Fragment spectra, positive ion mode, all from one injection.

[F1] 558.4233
89.061:58 95.087:60 99.046:64 99.081:92[C6H11O+] 107.086:73[C8H11+] 109.066:58 115.076:141[C6H11O2+] 117.091:999[C6H13O2+] 118.094:68 123.081:65 125.098:114 143.107:67[C8H15O2+] 175.133:411[C9H19O3+] 233.174:152[C12H25O4+]
Call: Likely PPG (9), CC(O)COC(C)COC(C)COC(C)COC(C)COC(C)COC(C)COC(C)COC(C)CO (C27H56O10, [M+NH4]+). (p = 0.82). Retention 253 s.
Ranked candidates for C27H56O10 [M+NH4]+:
- PPG (9), CC(O)COC(C)COC(C)COC(C)COC(C)COC(C)COC(C)COC(C)COC(C)CO: 82%
- something else: 18%

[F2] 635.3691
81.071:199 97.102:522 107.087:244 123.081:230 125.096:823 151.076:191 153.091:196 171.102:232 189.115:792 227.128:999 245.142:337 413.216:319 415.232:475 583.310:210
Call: Low-mass fragments fit 171.102 C9H15O3+, 153.091 C9H13O2+, 151.076 C9H11O2+, 97.102 C7H13+, 81.071 C6H9+. No formula scored well. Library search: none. Retention 261 s.

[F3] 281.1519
107.049:719[C7H7O+] 111.044:175[C6H7O2+] 117.070:302[C9H9+] 123.044:232[C7H7O2+] 133.065:733[C9H9O+] 147.080:248[C10H11O+] 187.112:200[C13H15O+ (loss of C6H6O)] 199.075:205[C13H11O2+ (loss of C6H10)] 211.075:999[C14H11O2+ (loss of C5H10)] 212.078:171 213.091:192[C14H13O2+ (loss of C5H8)] 225.091:245[C15H13O2+ (loss of C4H8)] 239.106:145[C16H15O2+ (loss of C3H6)] 281.153:595[precursor]
Call: Likely formula C19H20O2 ([M+H]+, ion C19H21O2+). (p = 0.85). Retention 258 s.
Ranked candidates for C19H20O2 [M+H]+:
- Oc1ccc2cc1Oc1ccc(cc1)CCCC=CCC2: 46%
- something else: 54%

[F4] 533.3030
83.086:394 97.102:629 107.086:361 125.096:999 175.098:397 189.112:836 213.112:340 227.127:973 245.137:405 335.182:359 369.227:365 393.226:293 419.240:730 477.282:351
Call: Low-mass fragments fit 107.086 C8H11+, 97.102 C7H13+, 83.086 C6H11+. No formula scored well. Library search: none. Retention 258 s.

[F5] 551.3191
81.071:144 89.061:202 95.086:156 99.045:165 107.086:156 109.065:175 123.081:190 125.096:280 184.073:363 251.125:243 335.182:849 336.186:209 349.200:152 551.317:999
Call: Low-mass fragments fit 109.065 C7H9O+, 107.086 C8H11+, 99.045 C5H7O2+, 95.086 C7H11+. No formula scored well. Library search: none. Retention 252 s.

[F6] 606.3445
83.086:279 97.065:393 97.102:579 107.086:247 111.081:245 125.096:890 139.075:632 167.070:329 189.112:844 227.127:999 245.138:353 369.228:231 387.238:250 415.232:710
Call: Low-mass fragments fit 111.081 C7H11O+, 107.086 C8H11+, 97.102 C7H13+, 97.065 C6H9O+, 83.086 C6H11+. No formula scored well. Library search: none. Retention 262 s.

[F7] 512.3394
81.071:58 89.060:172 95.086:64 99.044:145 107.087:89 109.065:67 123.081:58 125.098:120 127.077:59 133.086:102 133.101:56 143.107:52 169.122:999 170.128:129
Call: Low-mass fragments fit 169.122 C10H17O2+, 143.107 C8H15O2+, 133.101 C10H13+, 133.086 C6H13O3+, 109.065 C7H9O+, 99.044 C5H7O2+, 95.086 C7H11+, 89.060 C4H9O2+. No formula scored well. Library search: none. Retention 255 s.

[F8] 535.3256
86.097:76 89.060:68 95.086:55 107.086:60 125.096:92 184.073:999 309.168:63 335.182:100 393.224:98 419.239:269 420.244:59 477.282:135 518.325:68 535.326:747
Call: Low-mass fragments fit 107.086 C8H11+, 95.086 C7H11+, 89.060 C4H9O2+, 86.097 C5H12N+. No formula scored well. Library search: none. Retention 256 s.

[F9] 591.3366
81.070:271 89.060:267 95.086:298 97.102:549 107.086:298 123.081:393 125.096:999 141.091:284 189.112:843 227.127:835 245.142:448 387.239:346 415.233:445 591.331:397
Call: Low-mass fragments fit 141.091 C8H13O2+, 107.086 C8H11+, 97.102 C7H13+, 95.086 C7H11+, 89.060 C4H9O2+, 81.070 C6H9+. No formula scored well. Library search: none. Retention 255 s.

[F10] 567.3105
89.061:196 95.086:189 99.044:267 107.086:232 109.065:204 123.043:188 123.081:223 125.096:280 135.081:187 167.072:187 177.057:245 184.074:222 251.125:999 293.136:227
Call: Low-mass fragments fit 135.081 C9H11O+, 109.065 C7H9O+, 107.086 C8H11+, 99.044 C5H7O2+, 95.086 C7H11+. No formula scored well. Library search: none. Retention 255 s.

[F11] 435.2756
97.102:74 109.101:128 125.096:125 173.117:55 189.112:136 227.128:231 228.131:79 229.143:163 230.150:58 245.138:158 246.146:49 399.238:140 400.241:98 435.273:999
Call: Formula candidates: C25H39O6+, score 0.53. Assuming C25H39O6+: assigned ions: 245.138 C12H21O5+, 229.143 C12H21O4+, 227.128 C12H19O4+, 189.112 C9H17O4+, 173.117 C9H17O3+, 109.101 C8H13+, 97.102 C7H13+. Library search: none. Retention 257 s.

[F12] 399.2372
81.070:169[C6H9+] 83.086:244[C6H11+] 95.086:108[C7H11+] 97.102:628[C7H13+] 107.086:233[C8H11+] 109.101:999[C8H13+] 119.086:112[C9H11+] 125.096:816 155.107:137[C9H15O2+] 171.102:112[C9H15O3+] 173.117:249[C9H17O3+] 189.112:603[C9H17O4+] 227.128:419[C12H19O4+] 399.238:761[precursor]
Call: Likely formula C21H34O7 ([M+H]+, ion C21H35O7+). (p = 0.73). Retention 258 s.

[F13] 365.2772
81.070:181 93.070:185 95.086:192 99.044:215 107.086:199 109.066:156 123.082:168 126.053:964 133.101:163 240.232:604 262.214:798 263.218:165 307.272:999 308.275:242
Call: Low-mass fragments fit 133.101 C10H13+, 107.086 C8H11+, 99.044 C5H7O2+, 95.086 C7H11+, 93.070 C7H9+, 81.070 C6H9+. No formula scored well. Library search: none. Retention 258 s.

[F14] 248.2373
81.070:10 91.055:440[C7H7+] 92.058:38 107.086:10 109.065:11 124.087:22 131.086:12 156.175:243[C10H22N+ (loss of C7H8)] 157.178:28 159.080:13 187.075:12 217.120:10 231.138:10 248.237:999[precursor]
Call: Likely formula C17H30N ([M]+, ion C17H30N+). Likely class: Benzene and substituted derivatives. (p = 0.72). Retention 254 s.
Ranked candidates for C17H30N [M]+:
- Benzyl-dimethyl-octylammonium, CCCCCCCC[N+](C)(C)Cc1ccccc1: 20%
- something else: 80%

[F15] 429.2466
93.070:308[C7H9+] 97.102:562[C7H13+] 107.086:436[C8H11+] 121.101:468[C9H13+] 125.096:989 133.065:999[C9H9O+] 139.112:490[C9H15O+] 155.109:299 189.114:387 203.127:349[C10H19O4+] 295.227:525[C18H31O3+] 377.269:599 395.281:481 429.246:912[precursor]
Call: Composition C22H37O8+; not identified further. This scan alone may not settle the call. (p = 0.92). Retention 253 s.

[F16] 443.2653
81.070:395[C6H9+] 95.086:389[C7H11+] 97.102:350[C7H13+] 99.044:386[C5H7O2+] 107.086:561[C8H11+] 109.065:311[C7H9O+] 125.096:528 149.060:375[C9H9O2+] 163.075:504[C10H11O2+] 163.112:565[C11H15O+] 217.147:861 227.127:999[C12H19O4+] 283.153:330[C15H23O5+] 443.261:310[precursor]
Call: Likely formula C23H38O8 ([M+H]+, ion C23H39O8+). (p = 0.81). Retention 254 s.

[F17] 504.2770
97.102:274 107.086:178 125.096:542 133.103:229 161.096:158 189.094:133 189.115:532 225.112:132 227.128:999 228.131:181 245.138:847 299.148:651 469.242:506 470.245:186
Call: Low-mass fragments fit 107.086 C8H11+, 97.102 C7H13+. No formula scored well. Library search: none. Retention 252 s.

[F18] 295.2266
81.070:208[C6H9+] 93.070:191[C7H9+] 95.086:305[C7H11+] 107.086:247[C8H11+] 109.102:170[C8H13+] 121.101:295[C9H13+] 125.096:297 135.117:186[C10H15+] 149.132:148[C11H17+] 177.164:283[C13H21+] 209.117:374[C12H17O3+ (loss of C6H14)] 211.075:999 212.079:198 277.221:220
Call: Likely formula C18H30O3 ([M+H]+, ion C18H31O3+). (p = 0.97). Retention 262 s.

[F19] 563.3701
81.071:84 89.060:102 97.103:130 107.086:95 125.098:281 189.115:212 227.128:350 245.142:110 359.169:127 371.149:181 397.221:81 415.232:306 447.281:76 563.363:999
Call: Low-mass fragments fit 107.086 C8H11+, 89.060 C4H9O2+. No formula scored well. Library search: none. Retention 259 s.

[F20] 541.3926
93.070:244[C7H9+] 95.087:245 97.065:513[C6H9O+] 99.046:258 107.086:338[C8H11+] 117.091:999[C6H13O2+] 123.081:261 125.096:577 127.112:264[C8H15O+] 139.077:251 143.107:281[C8H15O2+] 149.096:241[C10H13O+] 175.135:262 387.237:353
Call: Tentatively PPG (9), CC(O)COC(C)COC(C)COC(C)COC(C)COC(C)COC(C)COC(C)COC(C)CO (C27H56O10, [M+H]+). This scan alone may not settle the call. (p = 0.51). Retention 255 s.
Ranked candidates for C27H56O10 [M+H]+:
- PPG (9), CC(O)COC(C)COC(C)COC(C)COC(C)COC(C)COC(C)COC(C)COC(C)CO: 51%
- something else: 49%

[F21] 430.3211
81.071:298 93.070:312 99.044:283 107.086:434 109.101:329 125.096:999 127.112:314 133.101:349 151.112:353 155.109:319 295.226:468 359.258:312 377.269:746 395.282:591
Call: Low-mass fragments fit 151.112 C10H15O+, 133.101 C10H13+, 127.112 C8H15O+, 109.101 C8H13+, 107.086 C8H11+, 99.044 C5H7O2+, 93.070 C7H9+. No formula scored well. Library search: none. Retention 255 s.

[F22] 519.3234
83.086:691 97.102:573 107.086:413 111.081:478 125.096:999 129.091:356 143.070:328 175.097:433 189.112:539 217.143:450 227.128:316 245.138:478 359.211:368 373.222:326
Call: Low-mass fragments fit 143.070 C7H11O3+, 129.091 C7H13O2+, 111.081 C7H11O+, 107.086 C8H11+, 97.102 C7H13+, 83.086 C6H11+. No formula scored well. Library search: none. Retention 259 s.

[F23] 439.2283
81.071:98 93.070:123[C7H9+] 95.051:109 95.086:134[C7H11+] 99.045:103[C5H7O2+] 107.086:113[C8H11+] 109.065:88[C7H9O+] 109.101:122[C8H13+] 125.098:123 149.096:87[C10H13O+] 163.112:91[C11H15O+] 211.094:94[C9H16NaO4+] 227.131:118 439.228:999[precursor]
Call: Best ion formula, uncertain: C21H36NaO8+. This scan alone may not settle the call. (p = 0.69). Retention 254 s.

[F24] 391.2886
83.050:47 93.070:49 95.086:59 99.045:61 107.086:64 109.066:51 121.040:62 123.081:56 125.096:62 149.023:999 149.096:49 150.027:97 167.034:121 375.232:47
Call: Low-mass fragments fit 107.086 C8H11+, 99.045 C5H7O2+, 95.086 C7H11+. No formula scored well. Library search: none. Retention 256 s.

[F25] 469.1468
81.071:30 87.046:58 93.070:34[C7H9+] 95.086:38[C7H11+] 97.102:59[C7H13+] 99.045:36[C5H7O2+] 107.086:43[C8H11+] 125.098:78 133.103:38 161.096:27[C11H13O+] 189.115:49 227.127:51[C12H19O4+] 233.082:31 469.147:999[precursor]
Call: Best ion formula, uncertain: C23H26NaO9+. (p = 0.67). Retention 258 s.

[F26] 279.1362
81.070:131[C6H9+] 95.086:119[C7H11+] 103.055:156[C8H7+] 107.049:353[C7H7O+] 107.086:111[C8H11+] 109.065:173[C7H9O+] 117.070:124[C9H9+] 131.049:999[C9H7O+] 132.057:684[C9H8O+•] 133.066:167[C9H9O+] 211.075:101[C14H11O2+ (loss of C5H8)] 225.091:140[C15H13O2+ (loss of C4H6)] 237.091:363[C16H13O2+ (loss of C3H6)] 279.137:771[precursor]
Call: Best ion formula, uncertain: C19H19O2+. (p = 0.68). Retention 261 s.

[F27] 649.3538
83.086:307[C6H11+] 89.060:346[C4H9O2+] 93.070:246[C7H9+] 97.103:377 107.087:339 111.082:236 121.101:248[C9H13+] 123.081:223 125.098:693 189.112:596[C9H17O4+] 213.115:335[C14H15NO+•] 227.128:999[C12H19O4+] 245.138:244[C12H21O5+] 271.279:197
Call: Best ion formula, uncertain: C30H53N2O13+. This ion alone may not settle the call. (p = 0.64). Retention 260 s.

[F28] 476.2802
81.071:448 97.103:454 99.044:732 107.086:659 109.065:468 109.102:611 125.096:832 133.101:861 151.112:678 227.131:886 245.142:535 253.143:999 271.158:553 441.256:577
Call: Low-mass fragments fit 151.112 C10H15O+, 133.101 C10H13+, 109.102 C8H13+, 109.065 C7H9O+, 107.086 C8H11+, 99.044 C5H7O2+. Formula candidates: C30H38NO4+, score 0.31. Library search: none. Retention 261 s.

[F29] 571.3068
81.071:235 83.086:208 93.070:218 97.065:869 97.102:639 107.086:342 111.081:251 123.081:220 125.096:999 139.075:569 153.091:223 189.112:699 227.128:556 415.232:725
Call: Low-mass fragments fit 111.081 C7H11O+, 107.086 C8H11+, 97.102 C7H13+, 97.065 C6H9O+, 93.070 C7H9+, 83.086 C6H11+. Formula candidates: C24H47N2O13+, score 0.25. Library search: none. Retention 263 s.

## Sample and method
Listed for the study as a whole: Homo sapiens, environmental samples
MS platform: Orbitrap (Q-Exactive)
Study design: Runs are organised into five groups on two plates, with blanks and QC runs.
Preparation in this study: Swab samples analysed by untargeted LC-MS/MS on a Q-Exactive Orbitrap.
Material: swab
Accession: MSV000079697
